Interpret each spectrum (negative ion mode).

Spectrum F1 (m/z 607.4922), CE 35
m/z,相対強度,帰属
160.835,7,
165.964,6,
171.102,15,C9H15O3-
211.132,8,C12H19O3-
253.216,16,C16H29O2-
281.247,10,C18H33O2-
293.210,17,C18H29O3-
295.263,49,C19H35O2-
296.301,6,
308.892,7,
311.221,100,C18H31O4-
325.237,13,C19H33O4-
448.503,8,
561.506,19,
568.183,7,
591.936,6,
607.492,83,precursor
ID: Ion formula probably C37H67O6-. Retention time: 4.0 min.

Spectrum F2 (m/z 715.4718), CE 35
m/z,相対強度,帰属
112.986,94,C2F3O2-
206.062,22,
254.142,22,
281.248,27,C18H33O2-
286.913,23,
297.244,100,C18H33O3-
529.138,27,
579.499,36,
591.203,22,
633.733,22,
647.488,95,
701.392,22,
ID: Ion formula probably C40H66F3O7-. This ion alone may not settle the call. Retention time: 4.1 min.

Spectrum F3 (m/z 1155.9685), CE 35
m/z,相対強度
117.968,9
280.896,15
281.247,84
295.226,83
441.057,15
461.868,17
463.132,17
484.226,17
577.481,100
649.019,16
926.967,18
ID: Ion formula C72H131O10-; adduct and structure open. This ion alone may not settle the call. Retention time: 4.6 min.

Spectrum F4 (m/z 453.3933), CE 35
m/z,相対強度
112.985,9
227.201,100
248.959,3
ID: Formula candidates: C28H53O4- (51% of fragment height). If right, neutral C28H54O4, [M-H]-. Retention time: 4.6 min.

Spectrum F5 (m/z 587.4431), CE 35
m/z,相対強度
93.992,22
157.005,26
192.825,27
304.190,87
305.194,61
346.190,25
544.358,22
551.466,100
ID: Ion formula C34H64ClO5-; adduct and structure open. This ion alone may not settle the call. Some main peaks are unassigned, so the spectrum may be mixed. Retention time: 4.3 min.

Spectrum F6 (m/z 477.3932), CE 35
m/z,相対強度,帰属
82.928,6,
105.982,6,
195.138,8,C12H19O2-
207.065,34,
281.247,100,C18H33O2-
325.931,7,
379.708,7,
ID: Ion formula probably C30H53O4-. Retention time: 4.4 min.

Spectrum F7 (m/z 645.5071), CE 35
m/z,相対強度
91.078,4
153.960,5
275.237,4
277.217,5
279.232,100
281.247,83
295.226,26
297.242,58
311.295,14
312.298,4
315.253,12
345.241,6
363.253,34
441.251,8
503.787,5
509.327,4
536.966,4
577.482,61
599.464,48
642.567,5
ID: Neutral losses: C2H6O to 599.464. Formula candidates: C40H69O6- (79% of fragment height). The spectrum may be mixed. Retention time: 4.2 min.

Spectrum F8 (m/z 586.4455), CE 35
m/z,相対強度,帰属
178.123,2,
208.133,5,C12H18NO2-
260.201,18,C17H26NO-
281.247,13,C18H33O2-
286.180,9,C18H24NO2-
304.190,100,C18H26NO3-
322.201,21,C18H28NO4-
586.446,19,precursor
ID: C36H60NO5-; most likely C36H61NO5 as [M-H]-. No structure assigned. Retention time: 4.1 min.

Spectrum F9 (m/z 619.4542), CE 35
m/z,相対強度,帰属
157.086,2,
171.102,14,C9H15O3-
185.117,3,
253.216,4,C16H29O2-
255.232,3,
269.210,3,
275.200,5,C18H27O2-
279.232,100,C18H31O2-
281.247,11,C18H33O2-
291.195,2,
293.211,27,C18H29O3-
297.242,5,C18H33O3-
309.205,5,C18H29O4-
311.221,24,C18H31O4-
337.237,5,C20H33O4-
551.466,4,
573.450,77,C36H61O5- (CH2O2 lost)
573.502,2,
619.453,8,precursor
ID: Ion formula probably C37H63O7-. This ion alone may not settle the call. Retention time: 4.2 min.

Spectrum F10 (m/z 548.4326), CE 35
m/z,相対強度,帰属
107.123,8,
235.287,7,
260.181,8,
317.284,13,C22H37O-
411.809,8,
448.910,8,
484.413,18,C32H54NO2- (CH2O2 + H2O lost)
494.483,8,
502.426,100,C32H56NO3- (CH2O2 lost)
ID: Ion formula probably C33H58NO5-. Retention time: 4.4 min.

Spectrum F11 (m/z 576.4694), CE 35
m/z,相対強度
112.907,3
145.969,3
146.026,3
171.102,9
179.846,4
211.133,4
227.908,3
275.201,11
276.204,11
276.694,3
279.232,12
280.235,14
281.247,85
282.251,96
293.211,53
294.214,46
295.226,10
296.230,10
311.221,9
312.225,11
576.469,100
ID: Ion formula probably C36H63O5-. What was isolated is the M+1 isotope of that ion. Retention time: 4.2 min.

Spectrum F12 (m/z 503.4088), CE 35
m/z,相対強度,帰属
80.016,26,
225.185,100,C14H25O2-
244.092,25,
277.217,30,C18H29O2-
279.231,61,C18H31O2-
281.248,46,C18H33O2-
296.775,25,
361.197,32,
366.396,27,
ID: Ion formula probably C32H55O4-. Retention time: 4.5 min.
Chance of each structure for C32H56O4 [M-H]-: 8-[(Z)-tetradec-9-enoyl]oxyoctadeca-9,12-dienoic acid, CCCCC=CCCCCCCCC(=O)OC(C=CCC=CCCCCC)CCCCCCC(=O)O: 0.30; CCC=CCC=CCC=CCCCCCCCC(=O)OC(CCCCCC)CCCCCCC(=O)O: 0.07; CCC=CCC=CCC=CCCCCCCCC(=O)OC(CCCCCCCCCCC)CC(=O)O: 0.07; CCC=CCC=CCC=CCCCCCCCC(=O)OC(CCCCC)CCCCCCCC(=O)O: 0.05; CCC=CCC=CCC=CCCCCCCCC(=O)OC(CCCCCCC)CCCCCC(=O)O: 0.05; other: 0.46

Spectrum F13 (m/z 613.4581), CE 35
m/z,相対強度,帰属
114.027,6,
268.915,6,
281.247,60,C18H33O2-
295.226,39,C18H31O3-
297.242,10,C18H33O3-
313.238,13,C18H33O4-
481.298,8,
577.482,100,C36H65O5- (HCl lost)
ID: C36H66ClO5-; most likely C36H66O5 as [M+Cl]-. No structure assigned. This ion alone may not settle the call. Retention time: 4.3 min.

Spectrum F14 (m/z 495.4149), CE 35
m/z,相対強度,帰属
102.917,8,
118.992,9,
120.146,8,
146.889,9,
176.132,8,
180.079,34,
185.165,34,C10H21N2O-
235.282,9,
236.792,8,
243.259,8,
278.883,9,
292.075,8,
301.160,9,
304.111,10,
449.146,13,
449.410,100,C28H53N2O2- (CH2O2 lost)
ID: Ion formula probably C29H55N2O4-. A better scan would help confirm this. Retention time: 4.3 min.

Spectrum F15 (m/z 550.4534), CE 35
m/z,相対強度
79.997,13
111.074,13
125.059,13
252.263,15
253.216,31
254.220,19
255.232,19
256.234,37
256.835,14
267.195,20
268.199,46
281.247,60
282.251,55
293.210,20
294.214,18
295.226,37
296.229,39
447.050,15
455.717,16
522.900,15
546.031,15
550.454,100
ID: Ion formula probably C34H61O5-. What was isolated is the M+1 isotope of that ion. Retention time: 4.1 min.

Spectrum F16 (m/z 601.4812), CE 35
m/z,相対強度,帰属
113.014,6,
177.127,7,C12H17O-
181.072,6,
247.876,7,
279.231,16,C18H31O2-
281.247,92,C18H33O2-
284.021,6,
295.226,11,C18H31O3-
297.242,7,C18H33O3-
301.214,8,C20H29O2-
303.232,16,C20H31O2-
305.248,17,C20H33O2-
319.226,55,C20H31O3-
321.241,12,C20H33O3-
337.237,7,C20H33O4-
601.481,100,precursor
ID: Ion formula probably C38H65O5-. A better scan would help confirm this. Retention time: 4.2 min.

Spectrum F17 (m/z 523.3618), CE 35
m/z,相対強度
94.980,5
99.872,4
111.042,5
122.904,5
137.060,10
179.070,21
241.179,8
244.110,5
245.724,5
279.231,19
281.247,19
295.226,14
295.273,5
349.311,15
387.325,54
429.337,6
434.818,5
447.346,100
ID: No annotation. Retention time: 4.1 min.

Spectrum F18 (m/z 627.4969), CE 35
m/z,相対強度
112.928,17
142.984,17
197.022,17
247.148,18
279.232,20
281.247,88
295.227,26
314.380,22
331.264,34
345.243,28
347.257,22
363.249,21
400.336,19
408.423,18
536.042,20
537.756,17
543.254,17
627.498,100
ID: Formula candidates: C40H67O5- (63% of fragment height). If right, neutral C40H68O5, [M-H]-. Under C40H67O5-: fragment formulas: 363.249 C22H35O4-, 347.257 C22H35O3-, 345.243 C22H33O3-, 331.264 C22H35O2-, 295.227 C18H31O3-, 281.247 C18H33O2-, 279.232 C18H31O2-, 247.148 C19H19-. Retention time: 4.4 min.

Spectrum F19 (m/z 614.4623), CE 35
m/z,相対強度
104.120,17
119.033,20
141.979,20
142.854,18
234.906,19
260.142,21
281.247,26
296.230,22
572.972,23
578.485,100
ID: Neutral losses: HCl to 578.485. Retention time: 4.2 min.

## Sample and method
Organism: Homo sapiens
Mass spectrometer: Obitrap ID-X Tribrid
Sample metadata: method: HILIC, negative ESI, metabolomics; decomposition stage: Skeletonised; clinical group: deceased body donor; time: 872 days post-mortem; material: tibial bone
Dataset: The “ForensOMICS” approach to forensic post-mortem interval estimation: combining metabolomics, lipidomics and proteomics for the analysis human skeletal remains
